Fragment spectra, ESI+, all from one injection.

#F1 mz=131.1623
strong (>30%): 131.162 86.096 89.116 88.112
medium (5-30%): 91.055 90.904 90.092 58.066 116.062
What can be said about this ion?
The ion is C8H20N+. What was isolated is the M+1 isotope of that ion. RT = 6.8 min Collision energy 40.

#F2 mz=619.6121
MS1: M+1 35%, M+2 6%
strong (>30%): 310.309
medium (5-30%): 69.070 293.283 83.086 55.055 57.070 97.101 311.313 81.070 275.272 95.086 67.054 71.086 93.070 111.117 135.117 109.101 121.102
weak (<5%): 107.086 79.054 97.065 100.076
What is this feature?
Ion formula probably C40H79N2O2+. RT = 6.7 min Collision energy 40.

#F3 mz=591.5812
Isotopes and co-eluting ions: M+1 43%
strong (>30%): 310.309 282.278 [C18H36NO+] 69.070 [C5H9+] 83.086 [C6H11+]
medium (5-30%): 55.055 [C4H7+] 57.070 [C4H9+] 97.101 [C7H13+] 81.070 [C6H9+] 293.284 [C20H37O+] 95.086 [C7H11+] 311.312 265.253 [C18H33O+] 71.086 [C5H11+] 283.281 135.117 [C10H15+] 121.101 [C9H13+] 67.055 [C5H7+] 247.241 100.076 [C5H10NO+] 93.070 [C7H9+] 114.091 [C6H12NO+] 109.101 [C8H13+]
Identity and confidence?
Ion formula probably C38H75N2O2+. RT = 6.7 min Collision energy 40.

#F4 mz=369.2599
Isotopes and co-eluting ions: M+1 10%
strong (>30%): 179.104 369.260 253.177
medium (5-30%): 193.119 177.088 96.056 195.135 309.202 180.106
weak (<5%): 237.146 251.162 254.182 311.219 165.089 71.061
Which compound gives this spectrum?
Formula candidates: C17H33N6O3+ (score 0.33, explains 68%). Small ions: 96.056 C4H6N3+. RT = 6.8 min Collision energy 40.

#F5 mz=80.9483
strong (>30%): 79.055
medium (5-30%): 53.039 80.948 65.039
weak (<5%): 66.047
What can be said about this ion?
No annotation. The spectrum may be mixed. RT = 6.6 min Collision energy 40.

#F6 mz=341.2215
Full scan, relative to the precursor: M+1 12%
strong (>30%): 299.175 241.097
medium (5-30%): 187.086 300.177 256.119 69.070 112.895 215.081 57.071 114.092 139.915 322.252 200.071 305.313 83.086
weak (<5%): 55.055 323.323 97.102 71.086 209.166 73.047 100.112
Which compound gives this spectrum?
Formula candidates: C21H29N2O2+ (score 0.48, explains 48%). Losses from the precursor: C3H6 to 299.175. Small ions: 114.092 C6H12NO+, 83.086 C6H11+, 69.070 C5H9+. RT = 6.8 min Collision energy 40.

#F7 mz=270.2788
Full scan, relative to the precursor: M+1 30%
strong (>30%): 270.278 [C17H36NO+ (precursor)]
medium (5-30%): 88.076 [C4H10NO+] 57.070 [C4H9+] 139.072 102.092 [C5H12NO+]
weak (<5%): 74.060 [C3H8NO+] 71.086 [C5H11+] 69.070 [C5H9+] 116.107 [C6H14NO+] 96.921 151.072 83.086 [C6H11+] 71.050 [C4H7O+] 55.055 [C4H7+] 97.102 [C7H13+] 100.075 [C5H10NO+] 130.122 [C7H16NO+] 95.085 [C7H11+] 85.100 81.070 [C6H9+] 172.166
Which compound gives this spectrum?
Tentatively Heptadecanamide, CCCCCCCCCCCCCCCCC(N)=O or a related isomer (C17H35NO, [M+H]+). Class: Fatty Acyls. RT = 6.6 min Collision energy 40.
Candidates for C17H35NO [M+H]+, with the chance of each: Heptadecanamide, CCCCCCCCCCCCCCCCC(N)=O (0.57); not listed (0.43)

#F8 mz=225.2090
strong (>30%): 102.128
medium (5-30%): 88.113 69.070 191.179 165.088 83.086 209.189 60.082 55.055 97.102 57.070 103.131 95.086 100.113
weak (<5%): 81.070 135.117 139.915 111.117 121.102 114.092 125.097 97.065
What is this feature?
Small ions: 102.128 C6H16N+, 88.113 C5H14N+. RT = 6.8 min Collision energy 40.

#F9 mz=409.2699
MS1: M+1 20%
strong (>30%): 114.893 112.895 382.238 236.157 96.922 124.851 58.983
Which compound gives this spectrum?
Ion formula probably C22H42KO4+. Another ion of the same compound would help confirm this. RT = 6.7 min Collision energy 40.

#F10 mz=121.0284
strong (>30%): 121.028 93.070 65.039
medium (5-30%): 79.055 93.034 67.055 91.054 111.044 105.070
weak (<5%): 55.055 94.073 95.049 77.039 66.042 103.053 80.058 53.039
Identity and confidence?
The ion is C7H5O2+. The spectrum may be mixed. RT = 6.7 min Collision energy 40.

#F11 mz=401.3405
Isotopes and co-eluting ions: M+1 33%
strong (>30%): 401.341 [C27H45O2+ (precursor)]
medium (5-30%): 81.070 [C6H9+] 95.086 [C7H11+] 383.333 85.029 [C4H5O2+] 67.055 [C5H7+] 112.896 93.071 [C7H9+] 109.101 [C8H13+] 175.112 [C12H15O+] 107.085 [C8H11+]
weak (<5%): 69.070 [C5H9+] 365.322 [C27H41+ (2 H2O lost)] 159.117 [C12H15+] 145.101 [C11H13+] 157.100 [C12H13+] 135.116 [C10H15+] 147.118 [C11H15+] 79.054 [C6H7+] 133.101 [C10H13+] 105.070 [C8H9+] 57.070 [C4H9+]
Annotation?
Tentatively 7-Oxocholesterol, CC(C)CCCC(C)C1CCC2C3C(=O)C=C4CC(O)CCC4(C)C3CCC12C or a related isomer (C27H44O2, [M+H]+). Class: Steroids and steroid derivatives. RT = 6.8 min Collision energy 40.

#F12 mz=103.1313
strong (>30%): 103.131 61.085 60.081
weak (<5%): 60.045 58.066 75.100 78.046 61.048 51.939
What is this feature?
Losses from the precursor: C3H6 to 61.085. RT = 6.6 min Collision energy 40.

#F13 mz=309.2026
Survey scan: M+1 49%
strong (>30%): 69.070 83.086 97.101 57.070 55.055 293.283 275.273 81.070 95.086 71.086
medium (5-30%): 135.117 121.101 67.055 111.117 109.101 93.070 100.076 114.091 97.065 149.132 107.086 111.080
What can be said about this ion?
Small ions: 114.091 C6H12NO+, 111.117 C8H15+, 111.080 C7H11O+, 109.101 C8H13+, 107.086 C8H11+, 100.076 C5H10NO+, 97.101 C7H13+, 97.065 C6H9O+, 95.086 C7H11+, 93.070 C7H9+, 83.086 C6H11+, 81.070 C6H9+, 71.086 C5H11+, 69.070 C5H9+, 67.055 C5H7+, 57.070 C4H9+, 55.055 C4H7+. RT = 6.7 min Collision energy 40.

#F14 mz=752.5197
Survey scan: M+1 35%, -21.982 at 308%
strong (>30%): 146.981 [C2H5NaO4P+] 86.097 [C5H12N+]
medium (5-30%): 67.055 [C5H7+] 81.070 [C6H9+] 569.453 55.055 [C4H7+] 69.070 [C5H9+] 95.086 [C7H11+] 693.447 [C37H67NaO8P+ (C3H9N lost)] 83.086 [C6H11+] 71.073 752.519 [C40H76NNaO8P+ (precursor)] 93.070 [C7H9+] 79.055 [C6H7+] 121.101 [C9H13+] 135.117 [C10H15+] 361.275 [C23H37O3+] 57.071 [C4H9+] 109.101 [C8H13+] 570.456 97.101 [C7H13+] 107.086 [C8H11+]
What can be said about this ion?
A weak lead: PC 32:2, C40H76NO8P, [M+Na]+. RT = 6.6 min Collision energy 40.

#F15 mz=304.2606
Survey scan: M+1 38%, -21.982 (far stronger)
strong (>30%): 91.055 [C7H7+] 304.264 [C18H35NNaO+ (precursor)] 58.066 [C3H8N+] 212.237 [C14H30N+ (C4H5NaO lost)]
medium (5-30%): 112.896 114.893 92.058
weak (<5%): 223.276
Identity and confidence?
Ion formula probably C18H35NNaO+. Another ion of the same compound would help confirm this. RT = 6.6 min Collision energy 40.

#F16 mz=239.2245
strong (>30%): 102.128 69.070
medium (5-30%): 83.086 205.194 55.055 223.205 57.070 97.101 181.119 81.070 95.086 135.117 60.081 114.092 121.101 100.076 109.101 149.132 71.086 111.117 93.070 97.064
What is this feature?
Small ions: 102.128 C6H16N+, 60.081 C3H10N+. RT = 6.6 min Collision energy 40.

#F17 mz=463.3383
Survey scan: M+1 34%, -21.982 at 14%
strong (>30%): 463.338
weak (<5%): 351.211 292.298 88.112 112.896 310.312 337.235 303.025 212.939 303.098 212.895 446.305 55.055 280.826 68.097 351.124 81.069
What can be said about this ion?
The ion is C26H48NaO5+. Another ion of the same compound would help confirm this. RT = 6.6 min Collision energy 40.

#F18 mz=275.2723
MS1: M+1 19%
strong (>30%): 275.273 [C20H35+ (precursor)] 201.046 219.057
medium (5-30%): 135.117 [C10H15+] 93.070 [C7H9+] 121.101 [C9H13+] 81.070 [C6H9+] 95.086 [C7H11+] 257.108 107.086 [C8H11+] 67.055 [C5H7+] 79.055 [C6H7+] 149.132 [C11H17+] 109.101 [C8H13+] 69.070 [C5H9+] 55.055 [C4H7+] 163.148 [C12H19+] 83.086 [C6H11+] 57.070 [C4H9+]
weak (<5%): 202.049 177.163 [C13H21+ (C7H14 lost)] 123.116 [C9H15+]
What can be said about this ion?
The ion is C20H35+. A better scan would help confirm this. RT = 6.7 min Collision energy 40.

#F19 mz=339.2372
strong (>30%): 69.070 [C5H9+] 83.086 [C6H11+] 57.070 [C4H9+] 55.055 [C4H7+] 97.101 [C7H13+] 321.314 81.070 [C6H9+] 95.086 [C7H11+] 303.304 71.086 [C5H11+]
medium (5-30%): 322.320 135.117 [C10H15+] 67.055 [C5H7+] 111.117 [C8H15+] 109.101 [C8H13+] 121.101 [C9H13+] 93.070 [C7H9+] 89.060 [C4H9O2+] 114.091 100.076 97.065 [C6H9O+] 107.086 [C8H11+]
Which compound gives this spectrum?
Likely formula C16H34O7 ([M+H]+, ion C16H35O7+). Class: Organooxygen compounds. A better scan would help confirm this. The spectrum may be mixed. RT = 6.8 min Collision energy 40.
Candidates for C16H34O7 [M+H]+, with the chance of each: CC(O)COC(C)COC(C)COC(C)COCCOCCO (0.08); CC(CO)OCC(C)OCC(C)OCC(C)OCCOCCO (in silico) (0.03); not listed (0.89)

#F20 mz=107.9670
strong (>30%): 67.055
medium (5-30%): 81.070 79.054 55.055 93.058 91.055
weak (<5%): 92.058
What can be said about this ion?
Unassigned. RT = 6.7 min Collision energy 40.

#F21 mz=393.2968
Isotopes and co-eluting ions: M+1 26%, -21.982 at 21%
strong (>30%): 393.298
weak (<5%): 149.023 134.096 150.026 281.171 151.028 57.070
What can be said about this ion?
The ion is C22H42NaO4+. RT = 6.7 min Collision energy 40.

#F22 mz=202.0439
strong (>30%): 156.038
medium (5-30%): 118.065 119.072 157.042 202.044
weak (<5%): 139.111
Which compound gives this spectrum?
The ion is C9H11ClNO2+. What was isolated is the M+2 isotope of that ion. RT = 6.8 min Collision energy 40.

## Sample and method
Organism or sample type: Homo sapiens
Mass spectrometer: Thermo Orbitrap Exploris 120
Method: positive ion mode, C18
Material: whole blood
This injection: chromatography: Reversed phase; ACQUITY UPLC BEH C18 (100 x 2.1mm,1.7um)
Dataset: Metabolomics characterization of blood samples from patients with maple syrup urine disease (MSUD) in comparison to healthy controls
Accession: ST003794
